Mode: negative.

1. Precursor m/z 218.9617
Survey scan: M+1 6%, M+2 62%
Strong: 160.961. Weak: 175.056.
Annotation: Composition C8H5Cl2O3-; not identified further. Some main peaks are unassigned, so the spectrum may be mixed. Retention time: 1990 s. CE 35.

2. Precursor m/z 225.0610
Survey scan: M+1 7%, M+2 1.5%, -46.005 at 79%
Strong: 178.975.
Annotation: Tentative composition C7H13O8-. A better scan would help confirm this. Some main peaks are unassigned, so the spectrum may be mixed. Retention time: 1991 s. CE 35.

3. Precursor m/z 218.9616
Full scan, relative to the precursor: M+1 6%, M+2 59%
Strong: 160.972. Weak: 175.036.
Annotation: Tentative composition C8H5Cl2O3-. Some main peaks are unassigned, so the spectrum may be mixed. Retention time: 1992 s. CE 35.

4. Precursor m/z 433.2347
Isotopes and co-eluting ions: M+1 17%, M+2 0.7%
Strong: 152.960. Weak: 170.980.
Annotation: Tentatively the lipid LPA 18:2 (C21H39O7P, [M-H]-). A better scan would help confirm this. Retention time: 1992 s. CE 35.
Assigned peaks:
m/z 152.960 C2H2O6P-

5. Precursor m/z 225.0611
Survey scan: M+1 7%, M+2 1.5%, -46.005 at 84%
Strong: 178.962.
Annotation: Tentative composition C7H13O8-. A better scan would help confirm this. Some main peaks are unassigned, so the spectrum may be mixed. Retention time: 1993 s. CE 35.

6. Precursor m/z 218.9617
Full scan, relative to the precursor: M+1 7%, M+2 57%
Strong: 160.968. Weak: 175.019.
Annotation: Composition C8H5Cl2O3-; not identified further. A better scan would help confirm this. Some main peaks are unassigned, so the spectrum may be mixed. Retention time: 1994 s. CE 35.

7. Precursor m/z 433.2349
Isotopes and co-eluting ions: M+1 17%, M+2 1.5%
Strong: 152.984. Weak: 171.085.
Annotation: Tentative composition C21H38O7P-. A better scan would help confirm this. Retention time: 1994 s. CE 35.

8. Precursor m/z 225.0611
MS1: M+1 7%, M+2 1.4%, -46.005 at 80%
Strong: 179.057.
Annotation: Tentative composition C7H13O8-. A better scan would help confirm this. Retention time: 1995 s. CE 35.
Assigned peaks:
m/z 179.057 C6H11O6- loss of CH2O2

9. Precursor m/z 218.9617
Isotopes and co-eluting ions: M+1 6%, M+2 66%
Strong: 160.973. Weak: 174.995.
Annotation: Composition C8H5Cl2O3-; not identified further. A better scan would help confirm this. Some main peaks are unassigned, so the spectrum may be mixed. Retention time: 1995 s. CE 35.

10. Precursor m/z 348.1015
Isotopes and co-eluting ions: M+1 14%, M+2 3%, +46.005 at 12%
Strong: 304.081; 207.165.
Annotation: Tentative composition C16H18N3O4S-. A better scan would help confirm this. Some main peaks are unassigned, so the spectrum may be mixed. Retention time: 1995 s. CE 35.

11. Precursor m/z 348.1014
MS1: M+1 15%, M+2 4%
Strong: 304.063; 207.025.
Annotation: [M-H]- of C16H19N3O4S; a weak lead is Ampicillin, CC1(C)SC2C(NC(=O)C(N)c3ccccc3)C(=O)N2C1C(=O)O or something close to it. A better scan would help confirm this. Retention time: 1997 s. CE 35.
Chance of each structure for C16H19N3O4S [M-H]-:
Ampicillin, CC1(C)SC2C(NC(=O)C(N)c3ccccc3)C(=O)N2C1C(=O)O 0.56
CC1(C)SC2CN(NC(=O)Cc3ccccc3)C(=O)N2C1C(=O)O 0.06
Penicillin T, CC1(C)SC2C(NC(=O)Cc3ccc(N)cc3)C(=O)N2C1C(=O)O 0.06
cephradine, CC1=C(C(=O)O)N2C(=O)C(NC(=O)C(N)C3=CCC=CC3)C2SC1 0.04
none of these 0.28
Assigned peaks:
m/z 304.063 C15H14NO4S- loss of CH4N2
m/z 207.025 C9H7N2O2S- loss of C7H11NO2

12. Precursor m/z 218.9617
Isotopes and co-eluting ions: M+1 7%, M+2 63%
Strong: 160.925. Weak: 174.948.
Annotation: Composition C8H5Cl2O3-; not identified further. A better scan would help confirm this. Some main peaks are unassigned, so the spectrum may be mixed. Retention time: 1997 s. CE 35.

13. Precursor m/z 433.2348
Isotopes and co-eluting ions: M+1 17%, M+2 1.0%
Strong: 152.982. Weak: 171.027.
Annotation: Tentative composition C21H38O7P-. A better scan would help confirm this. Retention time: 1997 s. CE 35.

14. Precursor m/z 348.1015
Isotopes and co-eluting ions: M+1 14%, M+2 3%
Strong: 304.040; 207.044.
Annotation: [M-H]- of C16H19N3O4S; a weak lead is Ampicillin, CC1(C)SC2C(NC(=O)C(N)c3ccccc3)C(=O)N2C1C(=O)O or something close to it. A better scan would help confirm this. Retention time: 1999 s. CE 35.
Chance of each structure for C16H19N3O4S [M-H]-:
Ampicillin, CC1(C)SC2C(NC(=O)C(N)c3ccccc3)C(=O)N2C1C(=O)O 0.56
CC1(C)SC2CN(NC(=O)Cc3ccccc3)C(=O)N2C1C(=O)O 0.06
Penicillin T, CC1(C)SC2C(NC(=O)Cc3ccc(N)cc3)C(=O)N2C1C(=O)O 0.06
cephradine, CC1=C(C(=O)O)N2C(=O)C(NC(=O)C(N)C3=CCC=CC3)C2SC1 0.04
none of these 0.28
Assigned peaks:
m/z 304.040 C13H10N3O4S- loss of C3H8

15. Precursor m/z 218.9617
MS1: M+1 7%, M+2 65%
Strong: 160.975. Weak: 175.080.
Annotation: Tentative composition C8H5Cl2O3-. A better scan would help confirm this. Some main peaks are unassigned, so the spectrum may be mixed. Retention time: 1999 s. CE 35.

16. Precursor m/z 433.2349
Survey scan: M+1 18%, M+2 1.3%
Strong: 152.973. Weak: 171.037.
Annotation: Tentative composition C21H38O7P-. A better scan would help confirm this. Some main peaks are unassigned, so the spectrum may be mixed. Retention time: 1999 s. CE 35.

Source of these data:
Listed for the study as a whole: Jatropha curcas, blank sample
Acquired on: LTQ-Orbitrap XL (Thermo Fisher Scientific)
Sample: tissue: fruit; organism: Jatropha curcas; dev stage: stage 3
Project: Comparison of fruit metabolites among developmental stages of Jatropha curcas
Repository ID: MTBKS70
